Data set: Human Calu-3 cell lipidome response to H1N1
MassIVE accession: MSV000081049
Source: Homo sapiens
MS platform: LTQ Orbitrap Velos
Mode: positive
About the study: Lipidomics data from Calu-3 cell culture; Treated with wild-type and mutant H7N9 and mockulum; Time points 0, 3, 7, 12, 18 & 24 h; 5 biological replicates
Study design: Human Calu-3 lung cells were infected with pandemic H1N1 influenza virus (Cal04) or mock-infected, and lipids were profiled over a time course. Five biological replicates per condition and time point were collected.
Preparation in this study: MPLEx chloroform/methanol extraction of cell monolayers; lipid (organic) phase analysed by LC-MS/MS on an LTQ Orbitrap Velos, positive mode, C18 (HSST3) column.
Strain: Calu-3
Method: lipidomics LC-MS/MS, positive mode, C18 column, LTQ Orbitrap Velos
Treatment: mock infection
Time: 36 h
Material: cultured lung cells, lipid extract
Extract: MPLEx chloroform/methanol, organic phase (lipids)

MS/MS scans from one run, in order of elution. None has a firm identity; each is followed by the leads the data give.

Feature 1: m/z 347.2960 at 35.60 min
93.0700 / 26 C7H9+; 95.0857 / 59 C7H11+; 107.0856 / 46 C8H11+; 109.1013 / 44 C8H13+; 121.1012 / 183 C9H13+; 123.1169 / 34 C9H15+; 135.1168 / 118 C10H15+; 137.1326 / 27 C10H17+; 149.1324 / 57 C11H17+; 163.1480 / 52 C12H19+; 177.1637 / 66 C13H21+; 191.1792 / 75 C14H23+; 205.1949 / 87 C15H25+; 219.2104 / 36 C16H27+; 235.1689 / 35 C15H23O2+; 249.1847 / 58 C16H25O2+ (loss of C7H14); 263.2003 / 88 C17H27O2+ (loss of C6H12); 265.2162 / 26 C17H29O2+ (loss of C6H10); 277.2160 / 46 C18H29O2+ (loss of C5H10); 297.2575 / 26 C22H33+ (loss of CH6O2); 315.2680 / 76 C22H35O+ (loss of CH4O); 347.2943 / 999 C23H39O2+ (precursor)
Call: A weak lead: FA 22:4 methyl ester, C23H38O2, [M+H]+.

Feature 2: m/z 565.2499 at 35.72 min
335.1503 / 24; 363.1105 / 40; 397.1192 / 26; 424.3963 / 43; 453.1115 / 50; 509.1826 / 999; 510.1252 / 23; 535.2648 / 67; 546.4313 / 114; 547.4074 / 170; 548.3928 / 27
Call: Unknown.

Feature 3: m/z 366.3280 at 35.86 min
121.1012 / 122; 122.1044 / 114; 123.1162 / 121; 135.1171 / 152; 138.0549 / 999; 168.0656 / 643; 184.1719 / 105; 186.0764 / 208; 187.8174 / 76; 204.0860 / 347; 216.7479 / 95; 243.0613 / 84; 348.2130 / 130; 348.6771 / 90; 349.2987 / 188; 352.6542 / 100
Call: Low-mass fragments fit 138.0549 C7H8NO2+, 135.1171 C10H15+, 123.1162 C9H15+, 121.1012 C9H13+.

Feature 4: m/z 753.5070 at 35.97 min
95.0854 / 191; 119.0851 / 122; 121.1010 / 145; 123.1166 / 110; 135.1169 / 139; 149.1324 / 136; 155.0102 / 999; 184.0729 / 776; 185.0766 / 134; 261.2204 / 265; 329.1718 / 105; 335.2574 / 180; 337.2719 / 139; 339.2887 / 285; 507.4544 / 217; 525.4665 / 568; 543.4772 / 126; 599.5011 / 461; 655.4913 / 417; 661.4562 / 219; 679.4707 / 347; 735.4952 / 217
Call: Precursor loses H2O to 735.4952. Low-mass fragments fit 149.1324 C11H17+, 135.1169 C10H15+, 123.1166 C9H15+, 121.1010 C9H13+, 119.0851 C9H11+, 95.0854 C7H11+.

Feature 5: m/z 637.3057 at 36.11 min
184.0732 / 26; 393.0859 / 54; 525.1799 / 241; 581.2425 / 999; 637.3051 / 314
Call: Candidate ion formulas, none certain: C29H49O15+, score 0.62; C28H46N4NaO11+, score 0.08. Top candidate: [M+H]+ of C29H48O15. If C29H49O15+: peaks explained: 581.2425 C25H41O15+, 525.1799 C21H33O15+, 393.0859 C11H21O15+. Precursor loses C4H8 to 581.2425.

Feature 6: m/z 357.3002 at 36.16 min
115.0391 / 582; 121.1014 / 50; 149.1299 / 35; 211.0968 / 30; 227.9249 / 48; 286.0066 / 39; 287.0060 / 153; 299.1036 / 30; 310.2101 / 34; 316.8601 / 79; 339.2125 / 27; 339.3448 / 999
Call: Ion C21H41O4+, likely [M+H]+ of C21H40O4; structure open.

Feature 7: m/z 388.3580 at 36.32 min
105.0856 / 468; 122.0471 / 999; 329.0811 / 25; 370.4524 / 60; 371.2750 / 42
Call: Ion formula C26H46NO+; adduct and structure open. A better scan would help confirm this.

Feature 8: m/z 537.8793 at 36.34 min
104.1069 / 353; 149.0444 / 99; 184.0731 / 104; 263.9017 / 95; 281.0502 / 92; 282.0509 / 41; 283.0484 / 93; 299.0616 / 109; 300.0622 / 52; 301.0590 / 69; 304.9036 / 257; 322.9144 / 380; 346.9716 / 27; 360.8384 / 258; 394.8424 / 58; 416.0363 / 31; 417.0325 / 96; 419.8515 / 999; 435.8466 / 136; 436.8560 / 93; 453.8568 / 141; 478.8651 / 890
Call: Reads as inorganic or metal-containing ion.

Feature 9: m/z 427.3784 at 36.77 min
101.0597 / 525 C5H9O2+; 111.0441 / 999 C6H7O2+; 129.0546 / 594 C6H9O3+; 133.1007 / 21; 138.8638 / 21; 147.0653 / 56 C6H11O4+; 165.0908 / 129 C10H13O2+; 263.2195 / 22; 269.2095 / 37; 314.9718 / 25; 334.0815 / 71; 367.2901 / 23
Call: Ion C26H51O4+, likely [M+H]+ of C26H50O4; structure open.
Possible structures for C26H50O4 [M+H]+ (probability): bis(8-methylnonyl) hexanedioate, CC(C)CCCCCCCOC(=O)CCCCC(=O)OCCCCCCCC(C)C, p=0.21; didecyl hexanedioate, CCCCCCCCCCOC(=O)CCCCC(=O)OCCCCCCCCCC, p=0.08; bis(5-methyl-2-propan-2-ylhexyl) hexanedioate, CC(C)CCC(COC(=O)CCCCC(=O)OCC(CCC(C)C)C(C)C)C(C)C, p=0.03; not listed, p=0.68

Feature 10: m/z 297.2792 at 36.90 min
95.0857 / 301 C7H11+; 97.0649 / 105 C6H9O+; 97.1013 / 290 C7H13+; 107.0855 / 143 C8H11+; 109.1013 / 239 C8H13+; 111.0806 / 131 C7H11O+; 111.1168 / 214 C8H15+; 121.1012 / 298 C9H13+; 123.1169 / 152 C9H15+; 125.0961 / 124 C8H13O+; 135.1167 / 394 C10H15+; 137.1323 / 101 C10H17+; 139.1118 / 151 C9H15O+; 149.1324 / 364 C11H17+; 153.1273 / 143 C10H17O+; 163.1480 / 279 C12H19+; 167.1428 / 118 C11H19O+; 177.1637 / 200; 191.1792 / 161; 247.2419 / 999 C18H31+ (loss of CH6O2); 265.2522 / 651 C18H33O+ (loss of CH4O); 297.2764 / 154 C19H37O2+ (precursor)
Call: Ion C19H37O2+, likely [M+H]+ of C19H36O2; structure open.

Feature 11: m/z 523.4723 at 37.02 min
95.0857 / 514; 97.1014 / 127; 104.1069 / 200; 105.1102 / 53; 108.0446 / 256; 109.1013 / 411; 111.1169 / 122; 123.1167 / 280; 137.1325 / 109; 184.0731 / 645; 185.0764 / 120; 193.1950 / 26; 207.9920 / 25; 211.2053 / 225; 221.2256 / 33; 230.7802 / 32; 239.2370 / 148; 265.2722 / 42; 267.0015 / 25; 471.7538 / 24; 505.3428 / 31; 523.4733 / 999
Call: Low-mass fragments fit 137.1325 C10H17+, 123.1167 C9H15+, 111.1169 C8H15+, 109.1013 C8H13+, 108.0446 C6H6NO+, 104.1069 C5H14NO+, 97.1014 C7H13+, 95.0857 C7H11+.

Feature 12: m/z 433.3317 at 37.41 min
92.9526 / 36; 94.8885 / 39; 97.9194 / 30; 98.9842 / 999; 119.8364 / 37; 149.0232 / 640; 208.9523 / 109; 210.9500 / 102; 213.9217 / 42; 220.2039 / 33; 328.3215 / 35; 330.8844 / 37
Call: Ion formula probably C27H45O4+. Much of the strong signal is not assigned to this ion.

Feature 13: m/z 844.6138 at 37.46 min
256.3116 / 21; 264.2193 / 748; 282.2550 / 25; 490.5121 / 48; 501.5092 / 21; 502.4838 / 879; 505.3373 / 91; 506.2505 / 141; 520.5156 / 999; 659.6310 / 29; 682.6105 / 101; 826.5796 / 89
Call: Ion formula C46H86NO12+; adduct and structure open. A better scan would help confirm this.

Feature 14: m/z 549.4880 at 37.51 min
93.0698 / 29 C7H9+; 95.0856 / 572 C7H11+; 97.1013 / 238 C7H13+; 107.0855 / 51 C8H11+; 109.1013 / 408 C8H13+; 111.1169 / 153 C8H15+; 113.0964 / 28 C7H13O+; 121.1012 / 166 C9H13+; 123.1168 / 209 C9H15+; 135.1168 / 153 C10H15+; 137.1324 / 94 C10H17+; 149.1325 / 100 C11H17+; 151.1481 / 53 C11H19+; 163.1485 / 40 C12H19+; 165.1640 / 32 C12H21+; 177.1632 / 24 C13H21+; 193.1949 / 38 C14H25+; 211.2053 / 181 C14H27O+; 237.2207 / 27 C16H29O+; 247.2414 / 66 C18H31+; 265.2524 / 200 C18H33O+; 549.4882 / 999 C35H65O4+ (precursor)
Call: Ion C35H65O4+, likely [M+H-H2O]+ of C35H66O5; structure open.

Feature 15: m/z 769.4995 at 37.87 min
120.9662 / 122; 176.9921 / 33; 184.0731 / 285 C9H12O4+•; 185.0767 / 36; 195.0025 / 116 C3H9NaO6P+; 311.2580 / 359 C19H35O3+; 333.2388 / 25; 339.2891 / 362 C21H39O3+; 351.2495 / 25; 361.2714 / 24; 379.2809 / 27; 413.2065 / 90 C19H35NaO6P+; 431.2166 / 999 C19H37NaO7P+; 441.2368 / 99 C21H39NaO6P+; 459.2479 / 984 C21H41NaO7P+; 710.5158 / 21
Call: Ion formula probably C40H75NaO10P+.
